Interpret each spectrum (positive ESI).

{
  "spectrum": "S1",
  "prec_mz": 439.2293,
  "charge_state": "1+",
  "peakList": [[197.1288,1],[198.1121,4],[263.1625,1],[265.1914,1],[281.1511,1],[291.1551,1],[307.1508,3,"C15H24NaO5+ loss of C6H12O3"],[309.1683,3,"C17H25O5+ loss of C4H11NaO3"],[337.1986,1,"C17H30NaO5+ loss of C4H6O3"],[349.2341,1,"C19H34NaO4+ loss of C2H2O4"],[353.1563,6,"C16H26NaO7+ loss of C5H10O"],[367.2111,1,"C20H31O6+ loss of CH5NaO2"],[377.2292,8,"C20H34NaO5+ loss of CH2O3"],[378.2322,1],[381.1878,1,"C18H30NaO7+ loss of C3H6O"],[395.2397,17,"C20H36NaO6+ loss of CO2"],[396.2435,2],[421.2197,4,"C21H34NaO7+ loss of H2O"],[439.2292,100,"C21H36NaO8+ precursor"]]
}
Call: Ion C21H36NaO8+, likely [M+Na]+ of C21H36O8; structure open. Confidence 0.89. Retention time: 249 s.

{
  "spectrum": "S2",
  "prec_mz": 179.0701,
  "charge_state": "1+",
  "peakList": [[57.0701,15],[81.0698,16,"C6H9+ loss of C4H2O3"],[91.0541,15,"C7H7+ loss of C3H4O3"],[95.0490,52,"C6H7O+ loss of C4H4O2"],[95.0854,32,"C7H11+ loss of C3O3"],[105.0698,46,"C8H9+ loss of C2H2O3"],[107.0854,11,"C8H11+ loss of C2O3"],[109.1010,18],[119.0490,29,"C8H7O+ loss of C2H4O2"],[119.0854,22],[120.0443,19],[121.1010,56],[123.0802,15,"C8H11O+ loss of C2O2"],[133.0646,40,"C9H9O+ loss of CH2O2"],[133.1010,21],[135.0439,11,"C8H7O2+ loss of C2H4O"],[135.1166,13],[137.0596,15,"C8H9O2+ loss of C2H2O"],[137.0959,32],[161.0594,66,"C10H9O2+ loss of H2O"],[161.1321,34],[179.0700,100,"C10H11O3+ precursor"]]
}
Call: Ion C10H11O3+, likely [M+H]+ of C10H10O3; structure open. Confidence 0.84. Retention time: 249 s.

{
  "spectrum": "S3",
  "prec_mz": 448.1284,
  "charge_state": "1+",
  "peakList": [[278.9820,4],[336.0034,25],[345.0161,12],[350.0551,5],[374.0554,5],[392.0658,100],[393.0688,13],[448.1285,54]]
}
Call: Reads as metal adduct ion. Confidence 0.50. Retention time: 250 s.

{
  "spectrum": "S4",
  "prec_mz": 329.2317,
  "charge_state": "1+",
  "peakList": [[67.0543,14,"C5H7+"],[69.0699,14,"C5H9+"],[71.0491,31,"C4H7O+"],[74.0963,16],[81.0698,20,"C6H9+"],[83.0854,14,"C6H11+"],[93.0698,18,"C7H9+"],[95.0490,18,"C6H7O+"],[95.0854,21,"C7H11+"],[97.0647,18,"C6H9O+"],[107.0854,14,"C8H11+"],[111.0803,15,"C7H11O+"],[115.0752,19,"C6H11O2+"],[121.1010,21],[123.0803,42,"C8H11O+"],[125.0960,14,"C8H13O+"],[143.0701,51,"C7H11O3+ loss of C11H22O2"],[155.1064,19,"C9H15O2+ loss of C9H18O3"],[177.0544,17],[237.1482,26],[275.2001,38,"C18H27O2+ loss of 3 H2O"],[293.2108,100,"C18H29O3+ loss of 2 H2O"]]
}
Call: Tentatively the lipid FA 18:2;O3 (C18H32O5, [M+H]+). Confidence 0.55. Retention time: 252 s.

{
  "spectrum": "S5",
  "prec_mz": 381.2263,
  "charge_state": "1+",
  "peakList": [[71.0491,68,"C4H7O+"],[81.0698,71,"C6H9+"],[83.0490,87,"C5H7O+"],[85.0647,40,"C5H9O+"],[93.0698,36,"C7H9+"],[95.0854,40,"C7H11+"],[107.0854,36,"C8H11+"],[115.0388,41,"C5H7O3+"],[119.0854,35,"C9H11+"],[121.1011,38],[123.0803,46,"C8H11O+"],[127.0388,80,"C6H7O3+"],[135.1166,33,"C10H15+"],[147.1166,36,"C11H15+"],[179.1065,54,"C11H15O2+"],[186.1123,61],[187.1152,61],[225.1114,61,"C12H17O4+ loss of C9H16O2"],[243.1204,39],[345.2053,90,"C21H29O4+ loss of 2 H2O"],[363.2155,100,"C21H31O5+ loss of H2O"],[381.2237,83,"C21H33O6+ precursor"]]
}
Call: Tentative composition C21H33O6+. This scan alone may not settle the call. Confidence 0.90. Retention time: 253 s.

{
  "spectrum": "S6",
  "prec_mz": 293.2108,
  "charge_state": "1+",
  "peakList": [[81.0708,23],[93.0708,17],[95.0501,25],[95.0865,28],[107.0853,28,"C8H11+ loss of C10H18O3"],[109.1010,21,"C8H13+ loss of C10H16O3"],[119.0853,18,"C9H11+ loss of C9H18O3"],[121.1010,18],[123.0802,17,"C8H11O+ loss of C10H18O2"],[125.0959,15,"C8H13O+ loss of C10H16O2"],[133.1010,19,"C10H13+ loss of C8H16O3"],[135.1166,15,"C10H15+ loss of C8H14O3"],[145.1010,21,"C11H13+ loss of C7H16O3"],[149.0959,16,"C10H13O+ loss of C8H16O2"],[163.1114,18,"C11H15O+ loss of C7H14O2"],[198.0767,15],[229.0857,23],[235.1688,18,"C15H23O2+ loss of C3H6O"],[257.0804,100],[275.0912,37],[275.2000,57,"C18H27O2+ loss of H2O"],[293.2099,65,"C18H29O3+ precursor"]]
}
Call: The ion is C18H29O3+. Confidence 0.98. Retention time: 256 s.

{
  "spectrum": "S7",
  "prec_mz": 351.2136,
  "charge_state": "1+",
  "peakList": [[67.0542,6,"C5H7+"],[69.0699,3,"C5H9+"],[81.0698,10,"C6H9+"],[83.0854,2,"C6H11+"],[93.0697,4,"C7H9+"],[95.0854,10,"C7H11+"],[107.0854,3,"C8H11+"],[109.1010,6,"C8H13+"],[115.0388,6,"C5H7O3+"],[119.0853,2,"C9H11+"],[121.1009,3],[123.1166,4,"C9H15+"],[127.0387,11,"C6H7O3+"],[133.1009,3,"C10H13+"],[135.1165,3,"C10H15+"],[197.1171,3,"C11H17O3+ loss of C7H15NaO2"],[211.1321,2,"C12H19O3+ loss of C6H13NaO2"],[333.1670,3],[333.2030,3,"C18H30NaO4+ loss of H2O"],[333.2420,5],[334.2393,2],[351.2137,100,"C18H32NaO5+ precursor"]]
}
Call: Ion C18H32NaO5+, likely [M+Na]+ of C18H32O5; structure open. This scan alone may not settle the call. Confidence 0.82. Retention time: 256 s.

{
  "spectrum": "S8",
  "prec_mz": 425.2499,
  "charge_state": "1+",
  "peakList": [[81.0697,1,"C6H9+"],[85.0646,1,"C5H9O+"],[95.0854,1,"C7H11+"],[107.0853,1,"C8H11+"],[123.0803,1,"C8H11O+"],[125.0960,1,"C8H13O+"],[157.1006,1,"C12H13+"],[265.1575,1],[283.1689,1,"C19H23O2+ loss of C2H15NaO5"],[294.1436,1],[353.2296,1,"C18H34NaO5+ loss of C3H4O2"],[363.2500,5,"C20H36NaO4+ loss of CH2O3"],[364.2533,1],[380.2487,1],[381.2605,13,"C20H38NaO5+ loss of CO2"],[382.2634,2],[389.2437,1],[407.2536,2],[425.2511,100,"C21H38NaO7+ precursor"]]
}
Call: Ion C21H38NaO7+, likely [M+Na]+ of C21H38O7; structure open. This ion alone may not settle the call. Confidence 0.71. Retention time: 257 s.

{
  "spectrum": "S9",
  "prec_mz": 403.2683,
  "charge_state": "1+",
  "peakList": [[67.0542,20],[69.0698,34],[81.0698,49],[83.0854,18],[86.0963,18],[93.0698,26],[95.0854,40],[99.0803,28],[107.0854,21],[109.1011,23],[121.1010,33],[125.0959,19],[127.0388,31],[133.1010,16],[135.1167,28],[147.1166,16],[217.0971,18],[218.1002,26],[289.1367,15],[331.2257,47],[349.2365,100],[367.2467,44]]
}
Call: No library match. Formula: undetermined. Precursor loses 2 H2O to 367.2467, 3 H2O to 349.2365. Fragments with one fitting formula: 147.1166 C11H15+, 135.1167 C10H15+, 133.1010 C10H13+, 127.0388 C6H7O3+, 125.0959 C8H13O+, 109.1011 C8H13+, 107.0854 C8H11+, 99.0803 C6H11O+, 95.0854 C7H11+, 93.0698 C7H9+, 86.0963 C5H12N+, 83.0854 C6H11+, 81.0698 C6H9+, 69.0698 C5H9+, 67.0542 C5H7+. Retention time: 257 s.

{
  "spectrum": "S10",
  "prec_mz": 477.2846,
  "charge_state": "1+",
  "peakList": [[58.0653,51],[67.0542,9,"C5H7+"],[85.0646,28,"C5H9O+"],[95.0490,9,"C6H7O+"],[113.0595,24,"C6H9O2+"],[123.0802,11,"C8H11O+"],[175.0749,9,"C11H11O2+"],[185.0918,60],[235.1478,20,"C18H19+"],[253.1582,53,"C18H21O+"],[263.1425,32],[271.1689,65,"C18H23O2+"],[281.1530,52],[299.1634,95,"C19H23O3+ loss of C8H18O4"],[300.1668,12],[317.1739,81,"C19H25O4+ loss of C8H16O3"],[318.1772,8],[401.2312,32,"C24H33O5+ loss of C3H8O2"],[441.2615,9,"C27H37O5+ loss of 2 H2O"],[459.2728,100,"C27H39O6+ loss of H2O"],[460.2765,18],[477.2849,39,"C27H41O7+ precursor"]]
}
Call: Ion C27H41O7+, likely [M+H]+ of C27H40O7; structure open. Confidence 0.83. Retention time: 261 s.

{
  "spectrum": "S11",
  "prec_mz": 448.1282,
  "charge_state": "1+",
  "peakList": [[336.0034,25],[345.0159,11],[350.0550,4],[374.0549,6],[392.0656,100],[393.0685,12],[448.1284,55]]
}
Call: Reads as metal adduct ion. Confidence 0.50. Retention time: 271 s.

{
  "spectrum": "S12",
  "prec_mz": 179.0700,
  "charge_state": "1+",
  "peakList": [[105.0697,6,"C8H9+ loss of C2H2O3"],[133.0645,31,"C9H9O+ loss of CH2O2"],[151.0750,8,"C9H11O2+ loss of CO"],[161.0593,100,"C10H9O2+ loss of H2O"],[162.0628,7],[179.0699,67,"C10H11O3+ precursor"]]
}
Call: [M+H]+ of C10H10O3; best candidate, uncertain: 4-Methoxycinnamic acid, COc1ccc(C=CC(=O)O)cc1. Likely class: Cinnamic acids and derivatives. Confidence 0.68. Retention time: 272 s.
Possible structures for C10H10O3 [M+H]+ (probability): 4-Methoxycinnamic acid, COc1ccc(C=CC(=O)O)cc1: 0.68; something else: 0.32

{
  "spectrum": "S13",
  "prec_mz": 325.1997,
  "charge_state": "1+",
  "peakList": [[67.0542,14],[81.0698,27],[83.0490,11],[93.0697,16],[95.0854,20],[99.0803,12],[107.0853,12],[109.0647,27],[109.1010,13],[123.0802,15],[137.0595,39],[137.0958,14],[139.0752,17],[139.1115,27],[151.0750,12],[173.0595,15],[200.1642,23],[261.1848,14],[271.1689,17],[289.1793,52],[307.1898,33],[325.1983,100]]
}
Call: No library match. Formula: undetermined. Precursor loses H2O to 307.1898, 2 H2O to 289.1793, 3 H2O to 271.1689, CH2O2 + H2O to 261.1848. Fragments with one fitting formula: 139.1115 C9H15O+, 139.0752 C8H11O2+, 137.0958 C9H13O+, 137.0595 C8H9O2+, 123.0802 C8H11O+, 109.1010 C8H13+, 109.0647 C7H9O+, 107.0853 C8H11+, 99.0803 C6H11O+, 95.0854 C7H11+, 93.0697 C7H9+, 83.0490 C5H7O+, 81.0698 C6H9+, 67.0542 C5H7+. Retention time: 273 s.

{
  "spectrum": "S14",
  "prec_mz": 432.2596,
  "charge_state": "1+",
  "peakList": [[58.0653,100,"C3H8N+"],[115.0864,13,"C5H11N2O+"],[171.1488,31,"C9H19N2O+"],[189.1019,17,"C11H13N2O+"],[199.1438,38,"C10H19N2O2+"],[217.0967,24,"C12H13N2O2+"],[238.1543,25,"C12H20N3O2+ loss of C10H14N2O2"],[256.1805,27,"C16H22N3+ loss of C6H12N2O4"],[284.0368,11],[302.1493,33,"C16H20N3O3+ loss of C6H14N2O"],[312.1699,94,"C18H22N3O2+ loss of C4H12N2O2"],[313.1738,14],[314.0474,14],[330.1801,22,"C18H24N3O3+ loss of C4H10N2O"],[358.0372,99],[358.2113,17,"C20H28N3O3+ loss of C2H6N2O"],[369.0530,53],[376.0477,65],[387.0637,18],[415.0586,81],[415.2329,97,"C22H31N4O4+ loss of NH3"],[416.2363,16]]
}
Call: [M+NH4]+ of C22H30N4O4; a weak lead is Tentoxin, CC(C)CC1NC(=O)C(C)N(C)C(=O)CNC(=O)C(=Cc2ccccc2)N(C)C1=O or something close to it. Likely class: Carboxylic acids and derivatives. Confidence 0.66. Retention time: 273 s.
Possible structures for C22H30N4O4 [M+NH4]+ (probability): Tentoxin, CC(C)CC1NC(=O)C(C)N(C)C(=O)CNC(=O)C(=Cc2ccccc2)N(C)C1=O: 0.66; something else: 0.34

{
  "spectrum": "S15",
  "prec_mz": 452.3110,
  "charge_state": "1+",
  "peakList": [[70.0651,23,"C4H8N+"],[100.1119,100,"C6H14N+"],[184.1329,41,"C10H18NO2+"],[212.1277,52,"C11H18NO3+"],[452.3112,13,"C24H42N3O5+ precursor"]]
}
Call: Ion C24H42N3O5+, likely [M+H]+ of C24H41N3O5; structure open. Likely class: Peptidomimetics. Confidence 0.81. Retention time: 274 s.

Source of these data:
Sample origin: Alternaria
MS platform: Q Exactive
Extract: ethyl acetate
Time: 3 weeks
Material: fungal culture extract
Method: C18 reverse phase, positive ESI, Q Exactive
Data set: Chemical and Genetic Fungal Diversity
MassIVE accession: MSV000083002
